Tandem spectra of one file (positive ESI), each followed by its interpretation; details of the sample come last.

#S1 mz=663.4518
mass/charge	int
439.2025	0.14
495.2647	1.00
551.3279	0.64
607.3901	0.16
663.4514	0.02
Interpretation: [M+H]+ of C42H63O4P, probably Tris(2,4-di-tert-butylphenyl)phosphate, CC(C)(C)c1ccc(OP(=O)(Oc2ccc(C(C)(C)C)cc2C(C)(C)C)Oc2ccc(C(C)(C)C)cc2C(C)(C)C)c(C(C)(C)C)c1. Retention time: 4632 s.
Annotated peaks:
- 439.2025: C26H32O4P+
- 495.2647: C30H40O4P+ (C12H24 lost)
- 551.3279: C34H48O4P+ (C8H16 lost)
- 607.3901: C38H56O4P+ (C4H8 lost)
- 663.4514: precursor
Possible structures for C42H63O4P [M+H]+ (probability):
- 0.80 Tris(2,4-di-tert-butylphenyl)phosphate, CC(C)(C)c1ccc(OP(=O)(Oc2ccc(C(C)(C)C)cc2C(C)(C)C)Oc2ccc(C(C)(C)C)cc2C(C)(C)C)c(C(C)(C)C)c1
- 0.04 tris(3,5-ditert-butylphenyl) phosphate, CC(C)(C)c1cc(OP(=O)(Oc2cc(C(C)(C)C)cc(C(C)(C)C)c2)Oc2cc(C(C)(C)C)cc(C(C)(C)C)c2)cc(C(C)(C)C)c1
- 0.16 not listed

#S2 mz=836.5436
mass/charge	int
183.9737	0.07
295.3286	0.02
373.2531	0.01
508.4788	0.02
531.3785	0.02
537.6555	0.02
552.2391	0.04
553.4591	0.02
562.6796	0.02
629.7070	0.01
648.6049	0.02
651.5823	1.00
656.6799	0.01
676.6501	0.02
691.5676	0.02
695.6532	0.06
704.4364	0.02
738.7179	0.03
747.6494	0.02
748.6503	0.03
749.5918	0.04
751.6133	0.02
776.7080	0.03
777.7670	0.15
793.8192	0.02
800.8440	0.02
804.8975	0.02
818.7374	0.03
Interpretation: Ion formula probably C46H79NO10P+. A better scan would help confirm this. Retention time: 4635 s.

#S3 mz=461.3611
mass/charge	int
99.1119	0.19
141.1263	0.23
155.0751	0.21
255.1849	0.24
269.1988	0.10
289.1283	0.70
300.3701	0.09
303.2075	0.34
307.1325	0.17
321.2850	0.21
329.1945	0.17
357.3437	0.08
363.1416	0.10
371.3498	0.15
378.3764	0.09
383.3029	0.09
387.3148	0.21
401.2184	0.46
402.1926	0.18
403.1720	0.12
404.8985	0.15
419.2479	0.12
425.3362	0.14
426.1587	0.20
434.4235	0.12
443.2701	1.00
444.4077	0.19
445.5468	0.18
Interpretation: Ion formula C29H49O4+; adduct and structure open. A better scan would help confirm this. Much of the strong signal is not assigned to this ion. Retention time: 4636 s.

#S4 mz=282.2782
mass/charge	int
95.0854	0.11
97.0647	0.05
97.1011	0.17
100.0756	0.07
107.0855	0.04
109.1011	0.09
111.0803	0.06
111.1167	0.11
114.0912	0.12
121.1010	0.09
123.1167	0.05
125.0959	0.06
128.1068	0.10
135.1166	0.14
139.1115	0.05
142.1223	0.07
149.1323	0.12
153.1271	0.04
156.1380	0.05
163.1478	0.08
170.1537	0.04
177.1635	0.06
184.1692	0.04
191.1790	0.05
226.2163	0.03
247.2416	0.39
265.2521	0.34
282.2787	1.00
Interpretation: Tentatively the lipid FA 18:1 amide (C18H35NO, [M+H]+). Retention time: 4638 s.
Annotated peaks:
- 95.0854: C7H11+ (C11H25NO lost)
- 97.0647: C6H9O+ (C12H27N lost)
- 97.1011: C7H13+ (C11H23NO lost)
- 100.0756: C5H10NO+ (C13H26 lost)
- 107.0855: C8H11+ (C10H25NO lost)
- 109.1011: C8H13+ (C10H23NO lost)
- 111.0803: C7H11O+ (C11H25N lost)
- 111.1167: C8H15+ (C10H21NO lost)
- 114.0912: C6H12NO+ (C12H24 lost)
- 121.1010: C9H13+ (C9H23NO lost)
- 123.1167: C9H15+ (C9H21NO lost)
- 125.0959: C8H13O+ (C10H23N lost)
- 128.1068: C7H14NO+ (C11H22 lost)
- 135.1166: C10H15+ (C8H21NO lost)
- 139.1115: C9H15O+ (C9H21N lost)
- 142.1223: C8H16NO+ (C10H20 lost)
- 149.1323: C11H17+ (C7H19NO lost)
- 153.1271: C10H17O+ (C8H19N lost)
- 156.1380: C9H18NO+ (C9H18 lost)
- 170.1537: C10H20NO+ (C8H16 lost)
- 184.1692: C11H22NO+ (C7H14 lost)
- 226.2163: C14H28NO+ (C4H8 lost)
- 247.2416: C18H31+ (H2O + NH3 lost)
- 265.2521: C18H33O+ (NH3 lost)
- 282.2787: precursor

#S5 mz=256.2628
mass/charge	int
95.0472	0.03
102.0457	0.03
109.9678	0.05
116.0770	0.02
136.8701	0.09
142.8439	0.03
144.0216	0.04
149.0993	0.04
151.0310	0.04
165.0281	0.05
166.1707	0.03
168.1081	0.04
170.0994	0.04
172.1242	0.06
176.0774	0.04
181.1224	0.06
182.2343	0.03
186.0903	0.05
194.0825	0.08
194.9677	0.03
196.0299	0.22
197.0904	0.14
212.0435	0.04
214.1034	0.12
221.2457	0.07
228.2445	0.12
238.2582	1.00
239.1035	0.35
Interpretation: Ion formula probably C16H34NO+. A better scan would help confirm this. Retention time: 4651 s.

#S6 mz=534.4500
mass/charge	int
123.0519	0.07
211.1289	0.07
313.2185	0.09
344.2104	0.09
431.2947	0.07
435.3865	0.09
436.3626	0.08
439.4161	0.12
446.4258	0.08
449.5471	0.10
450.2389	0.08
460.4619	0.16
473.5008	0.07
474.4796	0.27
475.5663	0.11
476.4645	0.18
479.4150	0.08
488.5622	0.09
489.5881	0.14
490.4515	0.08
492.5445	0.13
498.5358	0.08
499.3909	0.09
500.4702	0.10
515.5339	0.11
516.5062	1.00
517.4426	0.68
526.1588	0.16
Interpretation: Ion formula probably C33H60NO4+. Retention time: 4653 s.

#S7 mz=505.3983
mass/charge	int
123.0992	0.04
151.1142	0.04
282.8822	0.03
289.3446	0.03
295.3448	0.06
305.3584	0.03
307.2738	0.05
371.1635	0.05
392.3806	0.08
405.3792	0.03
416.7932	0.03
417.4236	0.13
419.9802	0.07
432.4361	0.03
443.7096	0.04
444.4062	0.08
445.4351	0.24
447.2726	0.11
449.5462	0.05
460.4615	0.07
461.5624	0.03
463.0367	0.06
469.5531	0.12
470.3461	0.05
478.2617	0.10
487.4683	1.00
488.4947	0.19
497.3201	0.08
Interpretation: Ion formula probably C30H53N2O4+. A better scan would help confirm this. Much of the strong signal is not assigned to this ion. Retention time: 4655 s.

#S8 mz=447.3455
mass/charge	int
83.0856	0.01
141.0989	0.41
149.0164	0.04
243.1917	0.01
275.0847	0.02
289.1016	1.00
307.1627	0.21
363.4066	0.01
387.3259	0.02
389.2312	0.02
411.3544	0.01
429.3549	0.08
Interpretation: Ion formula probably C28H47O4+. A better scan would help confirm this. Much of the strong signal is not assigned to this ion. Retention time: 4657 s.

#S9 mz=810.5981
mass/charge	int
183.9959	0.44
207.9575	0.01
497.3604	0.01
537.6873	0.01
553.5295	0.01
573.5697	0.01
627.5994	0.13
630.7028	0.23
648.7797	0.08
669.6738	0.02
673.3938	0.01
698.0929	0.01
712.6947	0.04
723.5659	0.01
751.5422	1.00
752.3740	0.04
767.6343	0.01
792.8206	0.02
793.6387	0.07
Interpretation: Ion formula probably C46H85NO8P+. A better scan would help confirm this. Much of the strong signal is not assigned to this ion. Retention time: 4660 s.

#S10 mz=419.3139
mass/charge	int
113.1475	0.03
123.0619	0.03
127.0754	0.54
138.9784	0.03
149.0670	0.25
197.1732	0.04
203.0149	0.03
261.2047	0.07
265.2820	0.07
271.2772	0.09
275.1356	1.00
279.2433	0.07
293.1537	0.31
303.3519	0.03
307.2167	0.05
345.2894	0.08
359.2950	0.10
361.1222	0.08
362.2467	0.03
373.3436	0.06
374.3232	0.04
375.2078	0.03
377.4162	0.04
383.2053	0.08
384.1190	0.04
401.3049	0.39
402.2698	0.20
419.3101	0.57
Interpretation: Neutral losses: H2O to 401.3049, C2H4O2 to 359.2950. Fragments with one fitting formula: 127.0754 C7H11O2+. Retention time: 4662 s.

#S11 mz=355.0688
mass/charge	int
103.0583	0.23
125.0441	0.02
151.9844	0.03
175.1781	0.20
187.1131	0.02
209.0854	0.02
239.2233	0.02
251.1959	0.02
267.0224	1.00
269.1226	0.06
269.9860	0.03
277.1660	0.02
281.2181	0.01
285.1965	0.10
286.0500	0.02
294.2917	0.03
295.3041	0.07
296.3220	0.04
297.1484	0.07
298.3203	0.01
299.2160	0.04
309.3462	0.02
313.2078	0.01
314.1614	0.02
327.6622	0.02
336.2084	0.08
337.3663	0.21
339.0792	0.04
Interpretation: Likely siloxane background ion. A better scan would help confirm this. Retention time: 4663 s.

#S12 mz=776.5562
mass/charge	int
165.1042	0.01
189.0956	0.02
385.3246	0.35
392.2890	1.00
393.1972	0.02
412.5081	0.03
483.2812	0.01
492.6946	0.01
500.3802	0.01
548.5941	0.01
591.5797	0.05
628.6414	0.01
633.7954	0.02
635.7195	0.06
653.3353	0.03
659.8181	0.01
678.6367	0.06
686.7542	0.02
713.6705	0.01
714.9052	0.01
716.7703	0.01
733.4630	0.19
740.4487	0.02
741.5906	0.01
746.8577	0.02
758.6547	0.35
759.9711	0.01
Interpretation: Ion formula probably C45H79NO7P+. A better scan would help confirm this. Retention time: 4665 s.

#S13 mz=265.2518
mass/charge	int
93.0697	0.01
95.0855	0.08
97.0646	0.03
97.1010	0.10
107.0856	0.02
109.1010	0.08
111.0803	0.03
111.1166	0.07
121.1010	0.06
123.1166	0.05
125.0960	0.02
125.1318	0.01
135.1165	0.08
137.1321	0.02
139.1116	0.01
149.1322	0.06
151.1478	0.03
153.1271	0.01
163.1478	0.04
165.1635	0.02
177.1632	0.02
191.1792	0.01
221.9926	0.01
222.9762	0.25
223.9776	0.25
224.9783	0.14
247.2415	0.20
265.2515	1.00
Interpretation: Ion formula C18H33O+; adduct and structure open. Retention time: 4667 s.
Annotated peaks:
- 93.0697: C7H9+ (C11H24O lost)
- 95.0855: C7H11+ (C11H22O lost)
- 97.0646: C6H9O+ (C12H24 lost)
- 97.1010: C7H13+ (C11H20O lost)
- 107.0856: C8H11+ (C10H22O lost)
- 109.1010: C8H13+ (C10H20O lost)
- 111.0803: C7H11O+ (C11H22 lost)
- 111.1166: C8H15+ (C10H18O lost)
- 121.1010: C9H13+ (C9H20O lost)
- 123.1166: C9H15+ (C9H18O lost)
- 125.0960: C8H13O+ (C10H20 lost)
- 125.1318: C9H17+ (C9H16O lost)
- 135.1165: C10H15+ (C8H18O lost)
- 137.1321: C10H17+ (C8H16O lost)
- 139.1116: C9H15O+ (C9H18 lost)
- 149.1322: C11H17+ (C7H16O lost)
- 151.1478: C11H19+ (C7H14O lost)
- 153.1271: C10H17O+ (C8H16 lost)
- 163.1478: C12H19+ (C6H14O lost)
- 165.1635: C12H21+ (C6H12O lost)
- 177.1632: C13H21+ (C5H12O lost)
- 191.1792: C14H23+ (C4H10O lost)
- 247.2415: C18H31+ (H2O lost)
- 265.2515: precursor

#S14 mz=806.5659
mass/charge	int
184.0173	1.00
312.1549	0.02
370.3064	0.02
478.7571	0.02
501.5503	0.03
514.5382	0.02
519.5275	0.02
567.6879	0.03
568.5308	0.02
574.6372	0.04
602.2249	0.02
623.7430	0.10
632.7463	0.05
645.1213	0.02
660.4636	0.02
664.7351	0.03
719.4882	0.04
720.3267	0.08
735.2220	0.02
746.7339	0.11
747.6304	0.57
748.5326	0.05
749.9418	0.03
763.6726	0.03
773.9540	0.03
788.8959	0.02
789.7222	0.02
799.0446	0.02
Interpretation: Ion formula probably C46H81NO8P+. A better scan would help confirm this. Retention time: 4669 s.

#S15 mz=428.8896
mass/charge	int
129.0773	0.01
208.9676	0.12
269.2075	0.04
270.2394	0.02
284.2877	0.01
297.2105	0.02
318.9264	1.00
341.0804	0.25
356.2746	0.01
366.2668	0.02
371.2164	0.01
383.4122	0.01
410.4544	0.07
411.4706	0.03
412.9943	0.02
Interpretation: Ion formula C9H16Cl6O4P+; adduct and structure open. A better scan would help confirm this. Much of the strong signal is not assigned to this ion. Retention time: 4671 s.

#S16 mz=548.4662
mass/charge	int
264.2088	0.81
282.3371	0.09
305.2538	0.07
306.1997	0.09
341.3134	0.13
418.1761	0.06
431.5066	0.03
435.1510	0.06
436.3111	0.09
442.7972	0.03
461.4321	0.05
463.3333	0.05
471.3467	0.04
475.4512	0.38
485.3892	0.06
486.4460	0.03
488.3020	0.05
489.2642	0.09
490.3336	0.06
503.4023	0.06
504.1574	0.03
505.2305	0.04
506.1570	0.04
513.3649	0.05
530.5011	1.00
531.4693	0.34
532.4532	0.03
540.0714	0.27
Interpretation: Ion formula C34H62NO4+; adduct and structure open. A better scan would help confirm this. Retention time: 4672 s.

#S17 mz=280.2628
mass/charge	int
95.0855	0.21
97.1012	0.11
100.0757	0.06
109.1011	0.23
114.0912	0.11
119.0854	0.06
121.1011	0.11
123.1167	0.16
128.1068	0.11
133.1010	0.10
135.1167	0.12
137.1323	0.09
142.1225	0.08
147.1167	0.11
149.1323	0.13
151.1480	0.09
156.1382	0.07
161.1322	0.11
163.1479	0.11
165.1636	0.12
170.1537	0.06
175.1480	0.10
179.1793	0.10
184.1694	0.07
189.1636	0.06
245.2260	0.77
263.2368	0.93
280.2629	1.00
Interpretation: Probably FA 18:2 amide, C18H33NO, as [M+H]+. Retention time: 4677 s.
Annotated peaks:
- 95.0855: C7H11+ (C11H23NO lost)
- 97.1012: C7H13+ (C11H21NO lost)
- 100.0757: C5H10NO+ (C13H24 lost)
- 109.1011: C8H13+ (C10H21NO lost)
- 114.0912: C6H12NO+ (C12H22 lost)
- 119.0854: C9H11+ (C9H23NO lost)
- 121.1011: C9H13+ (C9H21NO lost)
- 123.1167: C9H15+ (C9H19NO lost)
- 128.1068: C7H14NO+ (C11H20 lost)
- 133.1010: C10H13+ (C8H21NO lost)
- 135.1167: C10H15+ (C8H19NO lost)
- 137.1323: C10H17+ (C8H17NO lost)
- 142.1225: C8H16NO+ (C10H18 lost)
- 147.1167: C11H15+ (C7H19NO lost)
- 149.1323: C11H17+ (C7H17NO lost)
- 151.1480: C11H19+ (C7H15NO lost)
- 156.1382: C9H18NO+ (C9H16 lost)
- 163.1479: C12H19+ (C6H15NO lost)
- 165.1636: C12H21+ (C6H13NO lost)
- 170.1537: C10H20NO+ (C8H14 lost)
- 179.1793: C13H23+ (C5H11NO lost)
- 184.1694: C11H22NO+ (C7H12 lost)
- 245.2260: C18H29+ (H2O + NH3 lost)
- 263.2368: C18H31O+ (NH3 lost)
- 280.2629: precursor

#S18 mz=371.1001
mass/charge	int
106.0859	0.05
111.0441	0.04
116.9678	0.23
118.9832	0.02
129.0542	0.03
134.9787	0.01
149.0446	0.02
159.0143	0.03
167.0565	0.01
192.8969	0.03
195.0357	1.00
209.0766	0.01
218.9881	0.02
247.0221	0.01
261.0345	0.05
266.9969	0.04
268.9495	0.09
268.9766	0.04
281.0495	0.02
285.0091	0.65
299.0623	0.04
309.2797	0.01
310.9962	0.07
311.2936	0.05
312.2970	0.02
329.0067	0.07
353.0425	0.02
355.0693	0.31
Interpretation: Likely siloxane background ion. Retention time: 4678 s.

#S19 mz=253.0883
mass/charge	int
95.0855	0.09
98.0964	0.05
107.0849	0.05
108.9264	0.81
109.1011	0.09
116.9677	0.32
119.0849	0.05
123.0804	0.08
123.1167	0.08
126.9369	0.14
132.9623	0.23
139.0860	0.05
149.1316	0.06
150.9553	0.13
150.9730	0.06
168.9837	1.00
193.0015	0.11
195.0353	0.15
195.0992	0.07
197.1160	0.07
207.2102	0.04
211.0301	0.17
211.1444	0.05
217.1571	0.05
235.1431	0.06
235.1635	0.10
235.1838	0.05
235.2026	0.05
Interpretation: Fragments with one fitting formula: 149.1316 C11H17+, 123.1167 C9H15+, 123.0804 C8H11O+, 119.0849 C9H11+, 109.1011 C8H13+, 95.0855 C7H11+. Retention time: 4684 s.

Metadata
Organism: Mus musculus
MS platform: LTQ Orbitrap Velos
Material: brain cortex
Extract: MPLEx chloroform/methanol, lipid phase
Treatment: West Nile virus E218A mutant
Time: 2 days
Strain: C57BL/6J
Method: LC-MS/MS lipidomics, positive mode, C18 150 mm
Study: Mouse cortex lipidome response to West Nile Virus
